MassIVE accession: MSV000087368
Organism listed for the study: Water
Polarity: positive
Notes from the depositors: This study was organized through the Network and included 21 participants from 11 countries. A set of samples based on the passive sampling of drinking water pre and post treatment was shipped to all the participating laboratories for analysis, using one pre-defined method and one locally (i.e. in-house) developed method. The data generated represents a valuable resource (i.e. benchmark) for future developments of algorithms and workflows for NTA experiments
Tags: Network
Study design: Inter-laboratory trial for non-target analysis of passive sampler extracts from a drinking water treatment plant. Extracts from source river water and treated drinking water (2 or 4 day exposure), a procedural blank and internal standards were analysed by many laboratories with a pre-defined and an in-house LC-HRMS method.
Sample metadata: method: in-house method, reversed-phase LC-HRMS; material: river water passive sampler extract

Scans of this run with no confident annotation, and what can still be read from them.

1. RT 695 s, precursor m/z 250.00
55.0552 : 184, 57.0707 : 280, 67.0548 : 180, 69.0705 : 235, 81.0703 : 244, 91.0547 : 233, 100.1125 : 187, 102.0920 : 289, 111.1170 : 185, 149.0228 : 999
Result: No confident formula. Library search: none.

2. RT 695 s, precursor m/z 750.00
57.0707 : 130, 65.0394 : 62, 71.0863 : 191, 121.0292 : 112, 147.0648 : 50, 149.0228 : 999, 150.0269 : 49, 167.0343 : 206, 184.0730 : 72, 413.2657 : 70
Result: No confident formula. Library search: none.

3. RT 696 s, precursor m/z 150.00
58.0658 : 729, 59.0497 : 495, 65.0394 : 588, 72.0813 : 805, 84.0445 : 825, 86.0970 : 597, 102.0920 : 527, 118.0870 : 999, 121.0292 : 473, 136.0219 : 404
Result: No confident formula. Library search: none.

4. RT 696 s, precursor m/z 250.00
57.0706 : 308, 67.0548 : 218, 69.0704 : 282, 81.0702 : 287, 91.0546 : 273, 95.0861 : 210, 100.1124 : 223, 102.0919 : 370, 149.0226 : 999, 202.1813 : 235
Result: No confident formula. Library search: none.

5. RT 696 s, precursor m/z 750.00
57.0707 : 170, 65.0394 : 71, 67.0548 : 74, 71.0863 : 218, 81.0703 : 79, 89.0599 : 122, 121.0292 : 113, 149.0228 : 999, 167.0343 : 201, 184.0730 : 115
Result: By mass alone: 89.0599 C4H9O2+, 81.0703 C6H9+. No confident formula. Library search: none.

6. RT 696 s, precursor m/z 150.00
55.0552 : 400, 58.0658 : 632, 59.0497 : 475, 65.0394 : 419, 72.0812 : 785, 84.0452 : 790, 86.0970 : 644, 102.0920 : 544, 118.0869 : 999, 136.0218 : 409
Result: No confident formula. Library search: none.

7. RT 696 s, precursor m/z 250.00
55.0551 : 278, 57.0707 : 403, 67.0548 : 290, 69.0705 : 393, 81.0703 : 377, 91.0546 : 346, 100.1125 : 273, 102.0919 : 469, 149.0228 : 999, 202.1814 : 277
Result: No confident formula. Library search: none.

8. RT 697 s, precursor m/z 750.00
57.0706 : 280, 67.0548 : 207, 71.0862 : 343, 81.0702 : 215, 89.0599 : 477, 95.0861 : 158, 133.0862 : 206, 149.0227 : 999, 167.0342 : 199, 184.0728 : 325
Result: By mass alone: 89.0599 C4H9O2+, 81.0702 C6H9+. Commonly read as 89.0599 (polyethylene glycol unit), though other structures fit. No confident formula. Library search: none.
